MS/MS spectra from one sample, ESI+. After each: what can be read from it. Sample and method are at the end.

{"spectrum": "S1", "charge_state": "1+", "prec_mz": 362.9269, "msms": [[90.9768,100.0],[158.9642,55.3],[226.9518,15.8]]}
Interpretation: Likely salt cluster ion: C5H5O10Na6+. (p = 0.94). RT = 9.0 min

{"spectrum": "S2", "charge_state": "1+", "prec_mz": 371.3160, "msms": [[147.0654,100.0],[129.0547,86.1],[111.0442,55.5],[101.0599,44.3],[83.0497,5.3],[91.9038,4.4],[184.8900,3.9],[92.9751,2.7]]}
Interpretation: [M+H]+ of C22H42O4, probably Di(2-ethylhexyl) adipate, CCCCC(CC)COC(=O)CCCCC(=O)OCC(CC)CCCC. Class: Fatty Acyls. (p = 0.71). RT = 9.0 min.
Structure candidates for C22H42O4 [M+H]+, most likely first: Di(2-ethylhexyl) adipate, CCCCC(CC)COC(=O)CCCCC(=O)OCC(CC)CCCC, p=71% | bis(2,2,4-trimethylpentyl) hexanedioate, CC(C)CC(C)(C)COC(=O)CCCCC(=O)OCC(C)(C)CC(C)C, p=5% | Dioctyl adipate, CCCCCCCCOC(=O)CCCCC(=O)OCCCCCCCC, p=4% | other, p=20%
Fragment ions: 147.0654 = C6H11O4+ | 129.0547 = C6H9O3+ | 111.0442 = C6H7O2+ | 101.0599 = C5H9O2+ | 83.0497 = C5H7O+

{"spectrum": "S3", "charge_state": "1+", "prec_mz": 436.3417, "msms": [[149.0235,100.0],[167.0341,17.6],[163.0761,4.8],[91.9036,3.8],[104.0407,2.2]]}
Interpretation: The ion is C26H46NO4+. Class: Benzene and substituted derivatives. This scan alone may not settle the call. (p = 0.90). RT = 9.0 min.
Structure candidates for C26H42O4 [M+NH4]+, most likely first: Dinonyl phthalate, CCCCCCCCCOC(=O)c1ccccc1C(=O)OCCCCCCCCC, p=24% | 2-octadecoxycarbonylbenzoic acid, CCCCCCCCCCCCCCCCCCOC(=O)c1ccccc1C(=O)O, p=6% | Octyl decyl phthalate, CCCCCCCCCCOC(=O)c1ccccc1C(=O)OCCCCCCCC, p=5% | 2-(16-methylheptadecan-7-yloxycarbonyl)benzoic acid, CCCCCCC(CCCCCCCCC(C)C)OC(=O)c1ccccc1C(=O)O, p=4% | 2-(11-methylheptadecoxycarbonyl)benzoic acid, CCCCCCC(C)CCCCCCCCCCOC(=O)c1ccccc1C(=O)O, p=3% | other, p=58%
Fragment ions: 167.0341 = C8H7O4+ | 163.0761 = C10H11O2+ | 149.0235 = C8H5O3+

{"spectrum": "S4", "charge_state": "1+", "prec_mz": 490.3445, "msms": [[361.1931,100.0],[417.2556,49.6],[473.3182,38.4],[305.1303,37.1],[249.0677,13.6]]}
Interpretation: Best ion formula, uncertain: C29H49NO3P+. Class: Benzene and substituted derivatives. (p = 0.78). RT = 9.1 min.
Structure candidates for C29H45O3P [M+NH4]+, most likely first: bis(2,4-ditert-butylphenyl) methyl phosphite, COP(Oc1ccc(C(C)(C)C)cc1C(C)(C)C)Oc1ccc(C(C)(C)C)cc1C(C)(C)C, p=30% | CC(C)(C)c1ccc(OP(C)(=O)Oc2ccc(C(C)(C)C)cc2C(C)(C)C)c(C(C)(C)C)c1, p=11% | other, p=59%
Fragment ions: 473.3182 = C29H46O3P+ (NH3 lost) | 417.2556 = C25H38O3P+ (C4H11N lost) | 361.1931 = C21H30O3P+ | 305.1303 = C17H22O3P+ | 249.0677 = C13H14O3P+

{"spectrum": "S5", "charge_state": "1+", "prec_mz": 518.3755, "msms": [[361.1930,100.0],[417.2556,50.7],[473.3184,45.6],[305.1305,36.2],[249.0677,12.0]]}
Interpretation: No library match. Candidate ion formulas, none certain: C31H53NO3P+ (96% of fragment height). Neutral losses: C2H7N to 473.3184. RT = 9.1 min

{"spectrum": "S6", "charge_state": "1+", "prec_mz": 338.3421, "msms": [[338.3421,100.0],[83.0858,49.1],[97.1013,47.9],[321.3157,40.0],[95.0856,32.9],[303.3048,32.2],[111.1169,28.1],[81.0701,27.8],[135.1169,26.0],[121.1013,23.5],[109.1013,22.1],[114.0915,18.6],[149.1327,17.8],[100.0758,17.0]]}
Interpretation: Ion C22H44NO+, likely [M+H]+ of C22H43NO; structure open. Class: Fatty Acyls. (p = 0.98). RT = 9.1 min.
Fragment ions: 338.3421 = C22H44NO+ precursor | 321.3157 = C22H41O+ (NH3 lost) | 303.3048 = C22H39+ (H2O + NH3 lost) | 149.1327 = C11H17+ | 135.1169 = C10H15+ | 121.1013 = C9H13+ | 114.0915 = C6H12NO+ | 111.1169 = C8H15+ | 109.1013 = C8H13+ | 100.0758 = C5H10NO+ | 97.1013 = C7H13+ | 95.0856 = C7H11+ | 83.0858 = C6H11+ | 81.0701 = C6H9+

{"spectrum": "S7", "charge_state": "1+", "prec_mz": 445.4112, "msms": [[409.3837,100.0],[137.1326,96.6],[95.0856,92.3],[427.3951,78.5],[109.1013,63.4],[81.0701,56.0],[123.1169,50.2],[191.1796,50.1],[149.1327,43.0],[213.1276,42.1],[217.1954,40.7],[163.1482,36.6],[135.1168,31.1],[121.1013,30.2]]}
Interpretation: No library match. No formula scored well. Fragments with one fitting formula: 163.1482 C12H19+, 149.1327 C11H17+, 137.1326 C10H17+, 135.1168 C10H15+, 123.1169 C9H15+, 121.1013 C9H13+, 109.1013 C8H13+, 95.0856 C7H11+, 81.0701 C6H9+. RT = 9.1 min

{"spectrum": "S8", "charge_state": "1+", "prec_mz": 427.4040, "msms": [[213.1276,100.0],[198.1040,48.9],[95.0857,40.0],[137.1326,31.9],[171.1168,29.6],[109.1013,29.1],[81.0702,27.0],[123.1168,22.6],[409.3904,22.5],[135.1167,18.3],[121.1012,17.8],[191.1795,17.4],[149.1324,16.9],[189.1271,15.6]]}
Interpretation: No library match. No formula scored well. Fragments with one fitting formula: 171.1168 C13H15+, 149.1324 C11H17+, 137.1326 C10H17+, 135.1167 C10H15+, 123.1168 C9H15+, 121.1012 C9H13+, 109.1013 C8H13+, 95.0857 C7H11+, 81.0702 C6H9+. RT = 9.2 min

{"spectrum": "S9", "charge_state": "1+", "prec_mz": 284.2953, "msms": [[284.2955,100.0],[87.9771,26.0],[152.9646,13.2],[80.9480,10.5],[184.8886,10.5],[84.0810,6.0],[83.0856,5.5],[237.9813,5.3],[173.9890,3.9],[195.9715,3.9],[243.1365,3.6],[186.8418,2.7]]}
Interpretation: Ion C18H38NO+, likely [M+H]+ of C18H37NO; structure open. RT = 9.2 min

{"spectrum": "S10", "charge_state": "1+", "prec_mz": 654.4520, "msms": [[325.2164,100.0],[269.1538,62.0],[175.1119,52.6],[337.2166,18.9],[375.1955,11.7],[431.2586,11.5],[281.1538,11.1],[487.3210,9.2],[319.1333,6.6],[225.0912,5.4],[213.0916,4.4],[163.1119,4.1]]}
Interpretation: [M+NH4]+ of C43H56O4; a weak lead is CC(C)(C)c1ccc(O)c(Cc2cc(C(C)(C)C)cc(Cc3cc(C(C)(C)C)cc(Cc4cc(C(C)(C)C)ccc4O)c3O)c2O)c1 or something close to it. Class: Benzene and substituted derivatives. (p = 0.50). RT = 9.2 min.
Structure candidates for C43H56O4 [M+NH4]+, most likely first: CC(C)(C)c1ccc(O)c(Cc2cc(C(C)(C)C)cc(Cc3cc(C(C)(C)C)cc(Cc4cc(C(C)(C)C)ccc4O)c3O)c2O)c1, p=28% | CC(C)(C)c1cc(Cc2ccc(O)c(C(C)(C)C)c2)c(O)c(Cc2cc(C(C)(C)C)cc(Cc3ccc(O)c(C(C)(C)C)c3)c2O)c1, p=6% | CC(C)(C)c1cc(C(c2ccc(O)c(C(C)(C)C)c2)C(C)(c2ccc(O)c(C(C)(C)C)c2)c2ccc(O)c(C(C)(C)C)c2)ccc1O, p=4% | other, p=62%
Fragment ions: 487.3210 = C33H43O3+ | 431.2586 = C29H35O3+ | 375.1955 = C25H27O3+ | 337.2166 = C23H29O2+ | 325.2164 = C22H29O2+ | 319.1333 = C21H19O3+ | 281.1538 = C19H21O2+ | 269.1538 = C18H21O2+ | 225.0912 = C15H13O2+ | 213.0916 = C14H13O2+ | 175.1119 = C12H15O+ | 163.1119 = C11H15O+

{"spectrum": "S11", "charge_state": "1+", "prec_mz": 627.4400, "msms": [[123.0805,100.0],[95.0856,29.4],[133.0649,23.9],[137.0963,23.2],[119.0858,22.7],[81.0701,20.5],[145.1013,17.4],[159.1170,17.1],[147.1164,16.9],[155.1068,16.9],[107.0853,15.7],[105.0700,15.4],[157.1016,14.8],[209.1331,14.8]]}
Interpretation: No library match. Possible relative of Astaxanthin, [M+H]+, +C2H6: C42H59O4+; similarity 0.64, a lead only. Candidate ion formulas, none certain: C35H64O7P+ (100% of fragment height); C42H59O4+ (100% of fragment height). Fragments with one fitting formula: 159.1170 C12H15+, 157.1016 C12H13+, 155.1068 C9H15O2+, 147.1164 C11H15+, 145.1013 C11H13+, 137.0963 C9H13O+, 123.0805 C8H11O+, 119.0858 C9H11+, 107.0853 C8H11+, 105.0700 C8H9+, 95.0856 C7H11+, 81.0701 C6H9+. RT = 9.3 min

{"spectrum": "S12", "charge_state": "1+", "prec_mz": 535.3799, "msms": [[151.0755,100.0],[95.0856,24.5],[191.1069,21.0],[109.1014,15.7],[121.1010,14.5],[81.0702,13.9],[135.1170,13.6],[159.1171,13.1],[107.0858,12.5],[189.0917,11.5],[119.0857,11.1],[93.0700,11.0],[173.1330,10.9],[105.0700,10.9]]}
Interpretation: Best ion formula, uncertain: C35H51O4+. (p = 0.76). RT = 9.4 min.
Fragment ions: 191.1069 = C12H15O2+ | 189.0917 = C12H13O2+ | 173.1330 = C13H17+ | 159.1171 = C12H15+ | 151.0755 = C9H11O2+ | 135.1170 = C10H15+ | 121.1010 = C9H13+ | 119.0857 = C9H11+ | 109.1014 = C8H13+ | 107.0858 = C8H11+ | 105.0700 = C8H9+ | 95.0856 = C7H11+ | 93.0700 = C7H9+ | 81.0702 = C6H9+

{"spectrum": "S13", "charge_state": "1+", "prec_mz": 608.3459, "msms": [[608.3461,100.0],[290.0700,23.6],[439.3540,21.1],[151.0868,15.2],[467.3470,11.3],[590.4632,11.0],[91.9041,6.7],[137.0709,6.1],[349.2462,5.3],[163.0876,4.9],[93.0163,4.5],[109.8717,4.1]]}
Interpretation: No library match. No formula scored well. Fragments with one fitting formula: 151.0868 C8H11N2O+, 137.0709 C7H9N2O+. RT = 9.5 min

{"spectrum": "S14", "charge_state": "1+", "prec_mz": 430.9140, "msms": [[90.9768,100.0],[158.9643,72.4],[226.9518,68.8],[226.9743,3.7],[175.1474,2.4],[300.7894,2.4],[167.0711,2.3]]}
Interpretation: Likely salt cluster ion: C6H6O12Na7+. (p = 0.84). RT = 9.5 min

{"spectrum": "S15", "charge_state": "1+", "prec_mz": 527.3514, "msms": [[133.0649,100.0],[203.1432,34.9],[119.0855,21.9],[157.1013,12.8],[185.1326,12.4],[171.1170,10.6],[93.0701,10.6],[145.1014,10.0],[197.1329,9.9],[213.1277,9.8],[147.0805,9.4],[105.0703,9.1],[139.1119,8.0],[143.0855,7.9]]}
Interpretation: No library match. Candidate ion formulas, none certain: C36H47O3+ (96% of fragment height). If right, neutral C36H46O3, [M+H]+. Assuming C36H47O3+: fragments: 213.1277 C15H17O+, 203.1432 C14H19O+, 197.1329 C15H17+, 185.1326 C14H17+, 171.1170 C13H15+, 157.1013 C12H13+, 147.0805 C10H11O+, 145.1014 C11H13+, 143.0855 C11H11+, 139.1119 C9H15O+, 133.0649 C9H9O+, 119.0855 C9H11+, 105.0703 C8H9+, 93.0701 C7H9+. RT = 9.5 min

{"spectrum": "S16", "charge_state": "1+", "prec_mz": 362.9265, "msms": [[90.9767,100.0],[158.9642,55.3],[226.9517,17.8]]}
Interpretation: Reads as inorganic or metal-containing ion. (p = 0.80). RT = 9.6 min

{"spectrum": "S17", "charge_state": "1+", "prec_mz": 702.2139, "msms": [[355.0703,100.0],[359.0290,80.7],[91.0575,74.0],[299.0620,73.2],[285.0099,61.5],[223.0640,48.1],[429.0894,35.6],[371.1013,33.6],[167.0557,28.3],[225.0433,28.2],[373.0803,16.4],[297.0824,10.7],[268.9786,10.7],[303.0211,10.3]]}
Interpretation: Reads as siloxane background ion. (p = 0.95). RT = 9.6 min

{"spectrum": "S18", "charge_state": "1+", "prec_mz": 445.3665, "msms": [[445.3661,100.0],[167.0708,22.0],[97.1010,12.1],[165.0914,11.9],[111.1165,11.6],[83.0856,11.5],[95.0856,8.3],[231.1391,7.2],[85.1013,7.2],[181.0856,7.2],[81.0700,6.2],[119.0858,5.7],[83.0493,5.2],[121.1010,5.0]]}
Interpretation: Best ion formula, uncertain: C29H49O3+. This scan alone may not settle the call. (p = 0.73). RT = 9.6 min.
Structure candidates for C29H48O3 [M+H]+, most likely first: CC(=O)Oc1cc(C)c2c(c1)CCC(C)(CCCC(C)CCCC(C)CCCC(C)C)O2, p=11% | Cc1c(C)c2c(c(C=O)c1O)CCC(C)(CCCC(C)CCCC(C)CCCC(C)C)O2, p=5% | CC(=CCC1=C(C)C(=O)C2(C)OC2(C)C1=O)CCCC(C)CCCC(C)CCCC(C)C, p=3% | other, p=81%
Fragment ions: 445.3661 = C29H49O3+ precursor | 231.1391 = C15H19O2+ | 181.0856 = C10H13O3+ | 167.0708 = C9H11O3+ | 165.0914 = C10H13O2+ | 121.1010 = C9H13+ | 119.0858 = C9H11+ | 111.1165 = C8H15+ | 97.1010 = C7H13+ | 95.0856 = C7H11+ | 85.1013 = C6H13+ | 83.0856 = C6H11+ | 83.0493 = C5H7O+ | 81.0700 = C6H9+

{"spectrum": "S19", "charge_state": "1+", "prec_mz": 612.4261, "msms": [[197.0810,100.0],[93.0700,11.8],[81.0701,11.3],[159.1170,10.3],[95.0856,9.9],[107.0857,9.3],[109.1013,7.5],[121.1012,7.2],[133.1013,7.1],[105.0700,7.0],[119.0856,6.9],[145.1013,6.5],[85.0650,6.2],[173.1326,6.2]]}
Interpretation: Best ion formula, uncertain: C37H58NO6+. (p = 0.76). RT = 9.6 min.
Fragment ions: 197.0810 = C10H13O4+ | 173.1326 = C13H17+ | 159.1170 = C12H15+ | 145.1013 = C11H13+ | 133.1013 = C10H13+ | 121.1012 = C9H13+ | 119.0856 = C9H11+ | 109.1013 = C8H13+ | 107.0857 = C8H11+ | 105.0700 = C8H9+ | 95.0856 = C7H11+ | 93.0700 = C7H9+ | 85.0650 = C5H9O+ | 81.0701 = C6H9+

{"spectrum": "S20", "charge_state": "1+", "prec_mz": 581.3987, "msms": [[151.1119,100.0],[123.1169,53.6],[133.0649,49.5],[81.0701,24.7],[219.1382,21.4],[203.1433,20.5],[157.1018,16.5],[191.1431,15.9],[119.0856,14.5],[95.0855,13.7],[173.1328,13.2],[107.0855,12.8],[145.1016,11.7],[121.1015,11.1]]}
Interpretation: Ion C40H53O3+, likely [M+H]+ of C40H52O3; structure open. Class: Prenol lipids. This scan alone may not settle the call. (p = 0.89). RT = 9.7 min.
Structure candidates for C40H52O3 [M+H]+, most likely first: Phoenicoxanthin, CC(C=CC=C(C)C=CC1=C(C)C(=O)CCC1(C)C)=CC=CC=C(C)C=CC=C(C)C=CC1=C(C)C(=O)C(O)CC1(C)C, p=12% | other, p=88%
Fragment ions: 219.1382 = C14H19O2+ | 203.1433 = C14H19O+ | 191.1431 = C13H19O+ | 173.1328 = C13H17+ | 157.1018 = C12H13+ | 151.1119 = C10H15O+ | 145.1016 = C11H13+ | 133.0649 = C9H9O+ | 123.1169 = C9H15+ | 121.1015 = C9H13+ | 119.0856 = C9H11+ | 107.0855 = C8H11+ | 95.0855 = C7H11+ | 81.0701 = C6H9+

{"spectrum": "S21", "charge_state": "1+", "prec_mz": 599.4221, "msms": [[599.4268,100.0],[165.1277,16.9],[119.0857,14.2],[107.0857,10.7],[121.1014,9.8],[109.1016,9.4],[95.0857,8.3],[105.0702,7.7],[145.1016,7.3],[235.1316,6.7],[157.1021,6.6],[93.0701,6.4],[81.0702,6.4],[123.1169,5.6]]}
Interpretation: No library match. No formula scored well. Fragments with one fitting formula: 165.1277 C11H17O+, 157.1021 C12H13+, 145.1016 C11H13+, 123.1169 C9H15+, 121.1014 C9H13+, 119.0857 C9H11+, 109.1016 C8H13+, 107.0857 C8H11+, 105.0702 C8H9+, 95.0857 C7H11+, 93.0701 C7H9+, 81.0702 C6H9+. RT = 9.7 min

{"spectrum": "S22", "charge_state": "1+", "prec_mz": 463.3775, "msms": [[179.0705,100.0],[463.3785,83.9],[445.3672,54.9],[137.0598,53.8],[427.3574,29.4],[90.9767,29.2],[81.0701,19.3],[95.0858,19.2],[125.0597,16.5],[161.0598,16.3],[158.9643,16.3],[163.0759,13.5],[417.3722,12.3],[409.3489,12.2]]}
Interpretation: Ion C29H51O4+, likely [M+H]+ of C29H50O4; structure open. (p = 0.82). RT = 9.8 min.
Structure candidates for C29H50O4 [M+H]+, most likely first: Alpha-Tocospiro A, CC(=O)C1(O)C(C)=C(C)C(=O)C12CCC(C)(CCCC(C)CCCC(C)CCCC(C)C)O2, p=30% | CC(=O)C12OC(C)(CCCC(C)CCCC(C)CCCC(C)C)CCC1(O)C(=O)C(C)=C2C, p=17% | CC1=C2CCC(C)(CCCC(C)CCCC(C)CCCC(C)C)OC23OC3(C)C(C)(O)C1=O, p=11% | CC1=C(CCC(C)(O)CCCC(C)CCCC(C)CCCC(C)C)C(=O)C2(C)OC2(C)C1=O, p=6% | CC1=C(C)C(=O)C2(CCC(C)(O)CCCC(C)CCCC(C)CCCC(C)C)OC2(C)C1=O, p=4% | other, p=32%
Fragment ions: 463.3785 = C29H51O4+ precursor | 445.3672 = C29H49O3+ (H2O lost) | 427.3574 = C29H47O2+ (2 H2O lost) | 417.3722 = C28H49O2+ (CH2O2 lost) | 179.0705 = C10H11O3+ | 163.0759 = C10H11O2+ | 161.0598 = C10H9O2+ | 137.0598 = C8H9O2+ | 125.0597 = C7H9O2+ | 95.0858 = C7H11+ | 81.0701 = C6H9+

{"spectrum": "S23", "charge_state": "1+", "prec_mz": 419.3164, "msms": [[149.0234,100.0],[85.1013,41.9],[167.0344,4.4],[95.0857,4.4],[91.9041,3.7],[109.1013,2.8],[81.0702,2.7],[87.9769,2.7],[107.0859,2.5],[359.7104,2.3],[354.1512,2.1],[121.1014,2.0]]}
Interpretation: [M+H]+ of C26H42O4; a weak lead is Diisononyl phthalate, CC(C)CCCCCCOC(=O)c1ccccc1C(=O)OCCCCCCC(C)C or something close to it. Class: Benzene and substituted derivatives. (p = 0.52). RT = 9.8 min.
Structure candidates for C26H42O4 [M+H]+, most likely first: Diisononyl phthalate, CC(C)CCCCCCOC(=O)c1ccccc1C(=O)OCCCCCCC(C)C, p=52% | Bis(3,5,5-trimethylhexyl) phthalate, CC(CCOC(=O)c1ccccc1C(=O)OCCC(C)CC(C)(C)C)CC(C)(C)C, p=6% | Dinonyl phthalate, CCCCCCCCCOC(=O)c1ccccc1C(=O)OCCCCCCCCC, p=5% | other, p=37%
Fragment ions: 167.0344 = C8H7O4+ | 149.0234 = C8H5O3+ | 95.0857 = C7H11+ | 85.1013 = C6H13+

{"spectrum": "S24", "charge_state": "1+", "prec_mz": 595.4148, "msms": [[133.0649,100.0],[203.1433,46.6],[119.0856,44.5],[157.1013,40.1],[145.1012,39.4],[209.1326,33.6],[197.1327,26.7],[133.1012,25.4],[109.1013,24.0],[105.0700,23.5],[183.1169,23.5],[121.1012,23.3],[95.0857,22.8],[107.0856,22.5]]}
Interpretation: Best ion formula, uncertain: C41H55O3+. (p = 0.58). RT = 9.9 min.
Fragment ions: 209.1326 = C16H17+ | 203.1433 = C14H19O+ | 197.1327 = C15H17+ | 183.1169 = C14H15+ | 157.1013 = C12H13+ | 145.1012 = C11H13+ | 133.1012 = C10H13+ | 133.0649 = C9H9O+ | 121.1012 = C9H13+ | 119.0856 = C9H11+ | 109.1013 = C8H13+ | 107.0856 = C8H11+ | 105.0700 = C8H9+ | 95.0857 = C7H11+

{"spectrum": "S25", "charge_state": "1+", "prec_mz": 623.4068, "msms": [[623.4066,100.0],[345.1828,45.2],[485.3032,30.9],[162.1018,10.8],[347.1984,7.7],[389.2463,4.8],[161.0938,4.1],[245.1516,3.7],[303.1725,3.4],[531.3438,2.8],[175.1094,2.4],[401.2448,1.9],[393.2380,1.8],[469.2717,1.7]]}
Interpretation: Ion C40H56NaO4+, likely [M+Na]+ of C40H56O4; structure open. (p = 0.83). RT = 10.0 min.
Structure candidates for C40H56O4 [M+Na]+, most likely first: capsorubin, CC(C=CC=C(C)C=CC(=O)C1(C)CC(O)CC1(C)C)=CC=CC=C(C)C=CC=C(C)C=CC(=O)C1(C)CC(O)CC1(C)C, p=8% | violaxanthin, CC(C=CC=C(C)C=CC12OC1(C)CC(O)CC2(C)C)=CC=CC=C(C)C=CC=C(C)C=CC12OC1(C)CC(O)CC2(C)C, p=5% | Capsanthin-3,6-epoxide, CC(C=CC=C(C)C=CC(=O)C1(C)CC(O)CC1(C)C)=CC=CC=C(C)C=CC=C(C)C=CC12OC(CC1(C)C)CC2(C)O, p=3% | other, p=84%
Fragment ions: 623.4066 = C40H56NaO4+ precursor | 531.3438 = C33H48NaO4+ (C7H8 lost) | 485.3032 = C31H42NaO3+ | 401.2448 = C26H34NaO2+ | 347.1984 = C22H28NaO2+ | 345.1828 = C22H26NaO2+ | 303.1725 = C20H24NaO+ | 245.1516 = C14H22NaO2+ | 175.1094 = C10H16NaO+ | 161.0938 = C9H14NaO+

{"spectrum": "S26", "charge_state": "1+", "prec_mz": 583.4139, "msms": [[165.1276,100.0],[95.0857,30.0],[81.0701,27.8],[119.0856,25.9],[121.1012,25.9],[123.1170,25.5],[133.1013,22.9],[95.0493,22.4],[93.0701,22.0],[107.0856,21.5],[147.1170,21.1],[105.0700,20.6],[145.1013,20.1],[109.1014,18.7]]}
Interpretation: Ion C40H55O3+, likely [M+H]+ of C40H54O3; structure open. Class: Prenol lipids. This scan alone may not settle the call. (p = 0.85). RT = 10.0 min.
Structure candidates for C40H54O3 [M+H]+, most likely first: 4',4'-dihydroxyechinenone, CC(C=CC=C(C)C=CC1=C(C)C(=O)CCC1(C)C)=CC=CC=C(C)C=CC=C(C)C=CC1=C(C)C(O)(O)CCC1(C)C, p=9% | CC(C=CC=C(C)C=CC=C(C)C=CC(O)C(C)(C)O)=CC=CC=C(C)C=CC=C(C)C=CC1=C(C)C(=O)CCC1(C)C, p=3% | other, p=88%
Fragment ions: 165.1276 = C11H17O+ | 147.1170 = C11H15+ | 145.1013 = C11H13+ | 133.1013 = C10H13+ | 123.1170 = C9H15+ | 121.1012 = C9H13+ | 119.0856 = C9H11+ | 109.1014 = C8H13+ | 107.0856 = C8H11+ | 105.0700 = C8H9+ | 95.0857 = C7H11+ | 95.0493 = C6H7O+ | 93.0701 = C7H9+ | 81.0701 = C6H9+

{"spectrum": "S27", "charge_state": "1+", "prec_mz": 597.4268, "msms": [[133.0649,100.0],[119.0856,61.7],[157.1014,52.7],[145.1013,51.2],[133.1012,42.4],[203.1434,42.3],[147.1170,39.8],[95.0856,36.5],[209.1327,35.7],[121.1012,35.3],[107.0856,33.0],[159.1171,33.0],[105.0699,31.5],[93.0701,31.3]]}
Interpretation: Best ion formula, uncertain: C41H57O3+. (p = 0.56). RT = 10.0 min.
Structure candidates for C41H56O3 [M+H]+, most likely first: COC(C)(C)C(O)C=CC(C)=CC=CC(C)=CC=CC(C)=CC=CC=C(C)C=CC=C(C)C=CC1=C(C)C(=O)CCC1(C)C (in silico), p=6% | 2'-methoxy-1'-hydroxy-beta,psi-caroten-4-one, COC(C=CC(C)=CC=CC(C)=CC=CC(C)=CC=CC=C(C)C=CC=C(C)C=CC1=C(C)C(=O)CCC1(C)C)C(C)(C)O, p=5% | other, p=89%
Fragment ions: 209.1327 = C16H17+ | 203.1434 = C14H19O+ | 159.1171 = C12H15+ | 157.1014 = C12H13+ | 147.1170 = C11H15+ | 145.1013 = C11H13+ | 133.1012 = C10H13+ | 133.0649 = C9H9O+ | 121.1012 = C9H13+ | 119.0856 = C9H11+ | 107.0856 = C8H11+ | 105.0699 = C8H9+ | 95.0856 = C7H11+ | 93.0701 = C7H9+

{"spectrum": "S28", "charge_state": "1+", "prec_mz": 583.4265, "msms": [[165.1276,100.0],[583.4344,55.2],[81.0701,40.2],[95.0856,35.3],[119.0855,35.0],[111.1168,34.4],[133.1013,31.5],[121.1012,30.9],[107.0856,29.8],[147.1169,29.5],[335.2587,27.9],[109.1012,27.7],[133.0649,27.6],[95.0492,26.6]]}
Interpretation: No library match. Candidate ion formulas, none certain: C39H55N2O2+ (95% of fragment height). Fragments with one fitting formula: 165.1276 C11H17O+, 147.1169 C11H15+, 133.1013 C10H13+, 121.1012 C9H13+, 119.0855 C9H11+, 111.1168 C8H15+, 109.1012 C8H13+, 107.0856 C8H11+, 95.0856 C7H11+, 95.0492 C6H7O+, 81.0701 C6H9+. RT = 10.0 min

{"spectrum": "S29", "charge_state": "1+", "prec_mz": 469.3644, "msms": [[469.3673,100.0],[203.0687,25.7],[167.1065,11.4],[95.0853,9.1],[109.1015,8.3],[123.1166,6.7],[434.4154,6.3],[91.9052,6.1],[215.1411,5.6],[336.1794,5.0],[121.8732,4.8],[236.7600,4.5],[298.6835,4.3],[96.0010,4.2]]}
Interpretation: Best ion formula, uncertain: C29H50NaO3+. This ion alone may not settle the call. (p = 0.79). RT = 10.1 min.
Fragment ions: 469.3673 = C29H50NaO3+ precursor | 215.1411 = C13H20NaO+ | 203.0687 = C10H12NaO3+ | 167.1065 = C10H15O2+ | 123.1166 = C9H15+ | 109.1015 = C8H13+ | 95.0853 = C7H11+

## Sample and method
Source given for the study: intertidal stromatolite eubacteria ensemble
Acquired on: Q Exactive
Preparation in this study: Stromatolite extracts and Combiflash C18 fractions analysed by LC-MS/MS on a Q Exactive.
Setting: intertidal pool
Title: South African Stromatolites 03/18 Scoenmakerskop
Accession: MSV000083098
